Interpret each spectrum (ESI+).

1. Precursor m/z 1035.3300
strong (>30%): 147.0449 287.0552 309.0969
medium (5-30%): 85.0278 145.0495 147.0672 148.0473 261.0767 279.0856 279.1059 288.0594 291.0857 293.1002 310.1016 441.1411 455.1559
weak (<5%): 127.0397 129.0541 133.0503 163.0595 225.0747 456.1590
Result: Ion formula probably C48H59O25+. RT 224 s.
Assigned peaks: 85.0278: C4H5O2+; 145.0495: C6H9O4+; 147.0449: C9H7O2+; 163.0595: C6H11O5+; 261.0767: C14H13O5+; 279.0856: C14H15O6+; 279.1059: C11H19O8+; 287.0552: C15H11O6+; 291.0857: C15H15O6+; 293.1002: C15H17O6+; 309.0969: C15H17O7+; 455.1559: C21H27O11+

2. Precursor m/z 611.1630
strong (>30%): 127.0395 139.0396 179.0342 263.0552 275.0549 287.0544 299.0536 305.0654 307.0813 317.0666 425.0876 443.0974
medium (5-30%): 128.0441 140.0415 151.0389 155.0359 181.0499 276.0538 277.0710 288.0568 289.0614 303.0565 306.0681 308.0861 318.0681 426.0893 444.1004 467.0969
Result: Ion formula probably C27H31O16+. This scan alone may not settle the call. RT 97 s.
Assigned peaks: 127.0395: C6H7O3+; 139.0396: C7H7O3+; 151.0389: C8H7O3+; 179.0342: C9H7O4+; 181.0499: C9H9O4+; 263.0552: C13H11O6+; 275.0549: C14H11O6+; 277.0710: C14H13O6+; 287.0544: C15H11O6+; 299.0536: C16H11O6+; 303.0565: C8H15O12+; 305.0654: C15H13O7+; 307.0813: C15H15O7+; 317.0666: C16H13O7+; 443.0974: C22H19O10+; 467.0969: C24H19O10+

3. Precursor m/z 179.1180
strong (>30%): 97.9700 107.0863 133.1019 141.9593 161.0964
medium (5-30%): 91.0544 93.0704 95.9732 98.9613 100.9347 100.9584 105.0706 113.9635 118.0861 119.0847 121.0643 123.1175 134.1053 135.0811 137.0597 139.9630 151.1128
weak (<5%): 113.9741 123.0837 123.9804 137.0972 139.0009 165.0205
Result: Ion formula C10H15N2O+; adduct and structure open. RT 199 s.

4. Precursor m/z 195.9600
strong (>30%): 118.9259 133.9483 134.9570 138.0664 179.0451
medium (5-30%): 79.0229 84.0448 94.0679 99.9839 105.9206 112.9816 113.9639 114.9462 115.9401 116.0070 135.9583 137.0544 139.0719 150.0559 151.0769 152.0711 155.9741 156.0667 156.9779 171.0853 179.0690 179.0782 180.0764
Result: Likely chromium adduct ion: CrCH8N2O4S+. RT 42 s.

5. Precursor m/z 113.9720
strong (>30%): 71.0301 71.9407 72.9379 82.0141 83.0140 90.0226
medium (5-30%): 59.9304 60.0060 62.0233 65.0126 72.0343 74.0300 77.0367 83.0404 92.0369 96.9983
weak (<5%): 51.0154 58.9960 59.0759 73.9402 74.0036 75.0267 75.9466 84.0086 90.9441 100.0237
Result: Likely inorganic or metal-containing ion. This scan alone may not settle the call. RT 22 s.

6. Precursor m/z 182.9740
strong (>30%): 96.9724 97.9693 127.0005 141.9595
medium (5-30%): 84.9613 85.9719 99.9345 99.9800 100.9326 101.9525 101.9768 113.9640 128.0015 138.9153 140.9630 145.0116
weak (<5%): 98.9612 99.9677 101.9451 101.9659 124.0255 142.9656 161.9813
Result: Likely inorganic or metal-containing ion. RT 23 s.

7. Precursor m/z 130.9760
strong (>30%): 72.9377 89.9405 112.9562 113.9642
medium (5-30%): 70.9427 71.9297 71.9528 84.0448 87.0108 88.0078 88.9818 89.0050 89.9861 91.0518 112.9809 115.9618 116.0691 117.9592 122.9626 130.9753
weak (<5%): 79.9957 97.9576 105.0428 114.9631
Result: Likely inorganic or metal-containing ion. RT 4 s.

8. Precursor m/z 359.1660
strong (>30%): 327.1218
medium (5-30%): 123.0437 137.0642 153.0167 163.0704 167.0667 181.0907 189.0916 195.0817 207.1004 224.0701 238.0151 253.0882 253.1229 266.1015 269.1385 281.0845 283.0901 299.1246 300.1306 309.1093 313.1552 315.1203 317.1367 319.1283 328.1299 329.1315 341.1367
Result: Likely metal adduct ion. RT 238 s.

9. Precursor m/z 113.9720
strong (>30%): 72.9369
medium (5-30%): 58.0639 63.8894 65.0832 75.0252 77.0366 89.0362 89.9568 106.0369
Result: Likely inorganic or metal-containing ion. This scan alone may not settle the call. RT 109 s.

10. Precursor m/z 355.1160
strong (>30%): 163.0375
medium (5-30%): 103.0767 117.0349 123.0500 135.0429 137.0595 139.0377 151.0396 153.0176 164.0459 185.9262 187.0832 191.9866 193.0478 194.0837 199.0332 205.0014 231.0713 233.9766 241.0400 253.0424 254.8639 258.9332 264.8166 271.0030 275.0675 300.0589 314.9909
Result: Ion formula probably C20H19O6+. RT 123 s.
Assigned peaks: 103.0767: C5H11O2+; 117.0349: C8H5O+; 135.0429: C8H7O2+; 137.0595: C8H9O2+; 139.0377: C7H7O3+; 151.0396: C8H7O3+; 153.0176: C7H5O4+; 163.0375: C9H7O3+; 193.0478: C10H9O4+; 275.0675: C18H11O3+ loss of C2H8O3

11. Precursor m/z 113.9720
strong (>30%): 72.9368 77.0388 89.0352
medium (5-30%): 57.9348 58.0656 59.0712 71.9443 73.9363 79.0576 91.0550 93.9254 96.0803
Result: Likely inorganic or metal-containing ion. This scan alone may not settle the call. RT 137 s.

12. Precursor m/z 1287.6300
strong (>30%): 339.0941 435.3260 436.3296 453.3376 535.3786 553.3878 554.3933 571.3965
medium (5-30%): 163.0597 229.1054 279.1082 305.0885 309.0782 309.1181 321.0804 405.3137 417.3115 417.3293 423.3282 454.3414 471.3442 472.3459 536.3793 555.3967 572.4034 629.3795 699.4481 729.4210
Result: Ion formula C63H99O27+; adduct and structure open. RT 365 s.

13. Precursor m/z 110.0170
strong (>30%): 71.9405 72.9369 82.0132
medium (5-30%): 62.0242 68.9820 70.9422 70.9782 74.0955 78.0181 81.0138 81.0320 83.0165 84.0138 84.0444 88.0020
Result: Likely inorganic or metal-containing ion. This scan alone may not settle the call. RT 23 s.

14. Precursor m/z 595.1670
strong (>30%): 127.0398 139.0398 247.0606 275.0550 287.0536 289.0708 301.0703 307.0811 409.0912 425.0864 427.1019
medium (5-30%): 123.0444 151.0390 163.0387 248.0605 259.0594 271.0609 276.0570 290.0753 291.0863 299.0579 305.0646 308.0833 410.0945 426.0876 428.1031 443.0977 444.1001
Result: Ion formula probably C27H31O15+. This scan alone may not settle the call. RT 112 s.
Assigned peaks: 123.0444: C7H7O2+; 127.0398: C6H7O3+; 139.0398: C7H7O3+; 151.0390: C8H7O3+; 163.0387: C9H7O3+; 247.0606: C13H11O5+; 259.0594: C14H11O5+; 271.0609: C15H11O5+; 275.0550: C14H11O6+; 287.0536: C15H11O6+; 289.0708: C15H13O6+; 291.0863: C15H15O6+; 299.0579: C16H11O6+; 301.0703: C16H13O6+; 305.0646: C15H13O7+; 307.0811: C15H15O7+; 427.1019: C22H19O9+; 443.0977: C22H19O10+
Candidates for C27H31O15 [M]+, with the chance of each: Cyanidin-3-O-rutinoside, CC1OC(OCC2OC(Oc3cc4c(O)cc(O)cc4[o+]c3-c3ccc(O)c(O)c3)C(O)C(O)C2O)C(O)C(O)C1O (0.24); not listed (0.76)

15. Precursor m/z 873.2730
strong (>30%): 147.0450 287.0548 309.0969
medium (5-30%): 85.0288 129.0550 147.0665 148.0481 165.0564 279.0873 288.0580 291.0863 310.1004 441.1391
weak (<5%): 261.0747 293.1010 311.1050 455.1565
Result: Ion formula probably C42H49O20+. This ion alone may not settle the call. RT 228 s.
Assigned peaks: 85.0288: C4H5O2+; 129.0550: C6H9O3+; 147.0450: C9H7O2+; 147.0665: C6H11O4+; 279.0873: C14H15O6+; 287.0548: C15H11O6+; 291.0863: C15H15O6+; 309.0969: C15H17O7+; 441.1391: C20H25O11+

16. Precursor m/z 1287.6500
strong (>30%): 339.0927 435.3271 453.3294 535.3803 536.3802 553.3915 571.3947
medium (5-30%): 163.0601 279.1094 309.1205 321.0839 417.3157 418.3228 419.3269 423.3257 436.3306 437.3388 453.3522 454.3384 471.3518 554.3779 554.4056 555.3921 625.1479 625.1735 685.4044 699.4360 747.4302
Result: Ion formula probably C63H99O27+. This scan alone may not settle the call. RT 362 s.

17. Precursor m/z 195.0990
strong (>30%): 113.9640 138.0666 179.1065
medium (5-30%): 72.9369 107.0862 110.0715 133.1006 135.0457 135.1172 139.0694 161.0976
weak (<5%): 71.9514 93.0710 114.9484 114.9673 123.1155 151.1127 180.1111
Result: Ion formula probably C9H16NaO3+. This spectrum alone may not be enough to confirm it. RT 200 s.

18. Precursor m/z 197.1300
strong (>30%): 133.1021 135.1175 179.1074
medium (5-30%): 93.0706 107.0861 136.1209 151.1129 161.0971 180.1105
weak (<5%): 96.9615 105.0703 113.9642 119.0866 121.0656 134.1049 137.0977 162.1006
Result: Ion formula probably C10H17N2O2+. RT 199 s.

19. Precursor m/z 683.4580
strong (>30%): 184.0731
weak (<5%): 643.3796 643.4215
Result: Likely siloxane background ion. This scan alone may not settle the call. RT 503 s.

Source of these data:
Sample origin: Camellia sinensis
Study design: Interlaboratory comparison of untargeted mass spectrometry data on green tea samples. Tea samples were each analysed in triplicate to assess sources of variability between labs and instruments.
Run details: material: green tea
Title: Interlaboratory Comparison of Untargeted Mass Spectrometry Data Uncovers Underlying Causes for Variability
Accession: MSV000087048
